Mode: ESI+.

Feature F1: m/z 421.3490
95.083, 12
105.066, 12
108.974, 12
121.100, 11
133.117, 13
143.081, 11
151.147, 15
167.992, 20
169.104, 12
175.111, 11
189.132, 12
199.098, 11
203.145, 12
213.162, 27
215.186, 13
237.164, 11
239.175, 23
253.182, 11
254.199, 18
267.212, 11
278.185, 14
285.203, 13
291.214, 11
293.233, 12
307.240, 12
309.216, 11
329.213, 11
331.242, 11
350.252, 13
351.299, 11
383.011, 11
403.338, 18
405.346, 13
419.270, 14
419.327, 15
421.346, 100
Best ion formula, uncertain: C30H45O+. This scan alone may not settle the call. Some main peaks are unassigned, so the spectrum may be mixed. Eluted at 14.3 min.

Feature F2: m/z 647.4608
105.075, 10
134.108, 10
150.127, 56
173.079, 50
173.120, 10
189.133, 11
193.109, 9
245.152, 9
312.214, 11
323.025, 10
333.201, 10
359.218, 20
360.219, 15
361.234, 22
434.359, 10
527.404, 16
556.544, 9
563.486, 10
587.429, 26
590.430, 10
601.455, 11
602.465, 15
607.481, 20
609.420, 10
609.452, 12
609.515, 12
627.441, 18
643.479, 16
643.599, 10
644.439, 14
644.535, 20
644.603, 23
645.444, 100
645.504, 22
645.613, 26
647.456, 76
Precursor loses CH2O2 to 601.455. Candidate ion formulas, none certain: C37H63N2O7+ (score 0.10, explains 68%). Eluted at 13.9 min.

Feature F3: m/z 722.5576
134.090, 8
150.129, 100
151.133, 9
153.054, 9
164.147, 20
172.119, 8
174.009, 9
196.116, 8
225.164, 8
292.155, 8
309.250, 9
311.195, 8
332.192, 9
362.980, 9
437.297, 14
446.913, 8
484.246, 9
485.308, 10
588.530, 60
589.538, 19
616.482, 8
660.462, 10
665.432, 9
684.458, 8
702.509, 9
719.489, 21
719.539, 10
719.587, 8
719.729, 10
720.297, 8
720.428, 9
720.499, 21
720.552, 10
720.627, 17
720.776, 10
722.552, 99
Fragments with one fitting formula: 150.129 C10H16N+. Candidate ion formulas, none certain: C42H76NO8+ (score 0.24, explains 44%). Eluted at 14.1 min.

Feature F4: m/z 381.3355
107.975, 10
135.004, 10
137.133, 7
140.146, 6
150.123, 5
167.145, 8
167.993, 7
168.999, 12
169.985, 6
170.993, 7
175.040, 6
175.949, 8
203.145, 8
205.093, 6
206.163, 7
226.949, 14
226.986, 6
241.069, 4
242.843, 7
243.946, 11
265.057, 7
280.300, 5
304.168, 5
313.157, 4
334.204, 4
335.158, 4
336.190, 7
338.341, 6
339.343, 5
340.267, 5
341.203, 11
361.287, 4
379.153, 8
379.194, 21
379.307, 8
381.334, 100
Fragments with one fitting formula: 167.145 C11H19O+, 137.133 C10H17+. Eluted at 13.6 min.

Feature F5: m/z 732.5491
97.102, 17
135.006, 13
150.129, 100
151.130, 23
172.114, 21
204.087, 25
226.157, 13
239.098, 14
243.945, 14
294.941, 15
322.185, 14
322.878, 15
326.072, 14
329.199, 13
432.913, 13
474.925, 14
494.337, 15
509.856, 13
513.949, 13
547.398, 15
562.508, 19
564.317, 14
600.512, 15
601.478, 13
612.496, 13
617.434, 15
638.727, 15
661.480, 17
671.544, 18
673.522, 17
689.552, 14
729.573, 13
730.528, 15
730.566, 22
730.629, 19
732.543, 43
Fragments with one fitting formula: 150.129 C10H16N+, 97.102 C7H13+. Eluted at 14.3 min.

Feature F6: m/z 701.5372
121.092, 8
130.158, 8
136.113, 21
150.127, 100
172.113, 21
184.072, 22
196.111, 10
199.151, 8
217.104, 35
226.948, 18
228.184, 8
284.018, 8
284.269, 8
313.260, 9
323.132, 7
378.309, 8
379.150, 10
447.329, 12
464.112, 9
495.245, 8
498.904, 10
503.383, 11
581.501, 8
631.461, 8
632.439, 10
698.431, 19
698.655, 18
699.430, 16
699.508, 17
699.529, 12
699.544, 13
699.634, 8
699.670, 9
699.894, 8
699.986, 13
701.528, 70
Fragments with one fitting formula: 136.113 C9H14N+, 130.158 C8H20N+. Eluted at 14.2 min.

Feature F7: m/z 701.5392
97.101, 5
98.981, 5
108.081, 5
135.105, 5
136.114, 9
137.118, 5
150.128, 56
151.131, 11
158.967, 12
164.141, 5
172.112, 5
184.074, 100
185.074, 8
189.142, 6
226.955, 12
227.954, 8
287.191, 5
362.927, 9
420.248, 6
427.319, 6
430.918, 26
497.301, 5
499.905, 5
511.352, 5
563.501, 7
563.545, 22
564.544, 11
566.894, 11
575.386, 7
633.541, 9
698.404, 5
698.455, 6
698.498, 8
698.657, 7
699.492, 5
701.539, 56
Fragments with one fitting formula: 150.128 C10H16N+, 97.101 C7H13+. Eluted at 14.5 min.

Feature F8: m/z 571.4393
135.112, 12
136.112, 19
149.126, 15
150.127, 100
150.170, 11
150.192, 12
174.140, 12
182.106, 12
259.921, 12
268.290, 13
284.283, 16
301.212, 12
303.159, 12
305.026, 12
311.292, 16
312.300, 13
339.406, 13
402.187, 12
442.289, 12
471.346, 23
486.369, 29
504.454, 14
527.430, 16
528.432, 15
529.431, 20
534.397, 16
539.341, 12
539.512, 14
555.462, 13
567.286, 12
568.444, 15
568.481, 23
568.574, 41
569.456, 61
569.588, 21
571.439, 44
Precursor loses HNCO to 528.432. Eluted at 14.4 min.

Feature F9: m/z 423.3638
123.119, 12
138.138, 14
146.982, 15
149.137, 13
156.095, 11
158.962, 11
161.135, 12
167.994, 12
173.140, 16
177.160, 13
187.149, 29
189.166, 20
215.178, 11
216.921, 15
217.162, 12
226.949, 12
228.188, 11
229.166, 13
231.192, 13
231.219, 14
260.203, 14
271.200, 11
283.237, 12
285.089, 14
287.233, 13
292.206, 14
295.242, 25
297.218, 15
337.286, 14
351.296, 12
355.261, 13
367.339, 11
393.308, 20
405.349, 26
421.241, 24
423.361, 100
Best ion formula, uncertain: C30H47O+. Some main peaks are unassigned, so the spectrum may be mixed. Eluted at 14.4 min.

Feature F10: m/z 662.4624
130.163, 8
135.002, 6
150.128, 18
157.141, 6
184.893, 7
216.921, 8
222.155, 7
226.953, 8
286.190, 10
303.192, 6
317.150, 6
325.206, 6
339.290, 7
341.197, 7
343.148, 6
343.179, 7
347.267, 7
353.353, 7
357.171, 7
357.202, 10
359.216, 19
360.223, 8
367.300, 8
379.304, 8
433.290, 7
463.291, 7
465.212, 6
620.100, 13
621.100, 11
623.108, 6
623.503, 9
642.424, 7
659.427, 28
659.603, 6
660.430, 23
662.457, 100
Fragments with one fitting formula: 150.128 C10H16N+. Eluted at 13.2 min.

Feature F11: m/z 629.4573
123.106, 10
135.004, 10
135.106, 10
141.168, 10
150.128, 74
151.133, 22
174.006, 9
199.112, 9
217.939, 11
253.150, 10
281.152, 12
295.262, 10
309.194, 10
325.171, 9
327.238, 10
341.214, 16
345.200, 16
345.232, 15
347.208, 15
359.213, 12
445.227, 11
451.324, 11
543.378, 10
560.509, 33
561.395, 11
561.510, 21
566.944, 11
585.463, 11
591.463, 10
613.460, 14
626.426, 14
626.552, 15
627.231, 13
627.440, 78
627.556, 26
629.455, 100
Precursor loses CO2 to 585.463, C5H8 to 561.395. Eluted at 14.0 min.

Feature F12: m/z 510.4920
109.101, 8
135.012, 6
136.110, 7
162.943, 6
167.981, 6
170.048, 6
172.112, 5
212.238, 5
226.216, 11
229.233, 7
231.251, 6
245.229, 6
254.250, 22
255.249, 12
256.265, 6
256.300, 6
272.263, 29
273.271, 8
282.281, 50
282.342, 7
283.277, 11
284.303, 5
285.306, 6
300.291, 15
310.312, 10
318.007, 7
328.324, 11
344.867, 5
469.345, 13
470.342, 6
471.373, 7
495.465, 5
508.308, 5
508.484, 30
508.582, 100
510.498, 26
Best ion formula, uncertain: C32H64NO3+. This scan alone may not settle the call. Some main peaks are unassigned, so the spectrum may be mixed. Eluted at 14.5 min.

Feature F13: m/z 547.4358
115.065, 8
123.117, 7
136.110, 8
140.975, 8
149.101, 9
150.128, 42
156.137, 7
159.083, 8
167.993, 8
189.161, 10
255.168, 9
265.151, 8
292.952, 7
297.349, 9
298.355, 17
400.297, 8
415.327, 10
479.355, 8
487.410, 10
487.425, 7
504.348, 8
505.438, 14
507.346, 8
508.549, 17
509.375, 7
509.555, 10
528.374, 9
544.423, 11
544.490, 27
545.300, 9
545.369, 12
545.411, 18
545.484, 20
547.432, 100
Precursor loses C2H4O2 to 487.410. Fragments with one fitting formula: 123.117 C9H15+. Eluted at 14.0 min.

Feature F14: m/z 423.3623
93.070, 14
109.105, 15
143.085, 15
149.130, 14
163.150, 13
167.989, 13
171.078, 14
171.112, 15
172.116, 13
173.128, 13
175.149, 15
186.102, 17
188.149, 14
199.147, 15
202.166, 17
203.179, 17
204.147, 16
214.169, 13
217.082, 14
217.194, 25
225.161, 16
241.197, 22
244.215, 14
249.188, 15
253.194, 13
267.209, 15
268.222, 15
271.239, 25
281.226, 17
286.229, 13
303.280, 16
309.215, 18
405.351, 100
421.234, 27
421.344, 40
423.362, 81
Best ion formula, uncertain: C30H47O+. Eluted at 13.9 min.
Fragment ions: 423.362 precursor; 405.351 C30H45+ (loss of H2O); 281.226 C21H29+ (loss of C9H18O); 271.239 C20H31+ (loss of C10H16O); 267.209 C20H27+ (loss of C10H20O); 253.194 C19H25+ (loss of C11H22O); 241.197 C18H25+ (loss of C12H22O); 225.161 C17H21+ (loss of C13H26O); 217.194 C16H25+; 203.179 C15H23+; 199.147 C15H19+; 175.149 C13H19+; 171.078 C12H11O+; 143.085 C11H11+; 93.070 C7H9+

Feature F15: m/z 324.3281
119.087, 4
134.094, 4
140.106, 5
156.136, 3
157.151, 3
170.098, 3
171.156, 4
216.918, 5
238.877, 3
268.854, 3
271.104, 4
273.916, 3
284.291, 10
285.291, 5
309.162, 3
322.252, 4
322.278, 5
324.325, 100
Best ion formula, uncertain: C21H42NO+. This scan alone may not settle the call. Eluted at 13.3 min.

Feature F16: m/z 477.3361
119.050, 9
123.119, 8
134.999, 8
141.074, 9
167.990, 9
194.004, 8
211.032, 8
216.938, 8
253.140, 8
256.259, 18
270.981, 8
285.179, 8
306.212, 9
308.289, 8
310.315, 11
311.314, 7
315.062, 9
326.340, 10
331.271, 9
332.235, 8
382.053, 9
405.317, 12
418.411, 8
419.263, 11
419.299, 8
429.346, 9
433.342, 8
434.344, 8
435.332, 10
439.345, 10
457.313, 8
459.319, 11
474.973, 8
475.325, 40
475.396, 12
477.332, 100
Precursor loses H2O to 459.319, CO2 to 433.342. Eluted at 13.7 min.

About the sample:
Source given for the study: mixed oral bacterial isolates
Acquired on: maXis
Sample: material: biofilm extract
Data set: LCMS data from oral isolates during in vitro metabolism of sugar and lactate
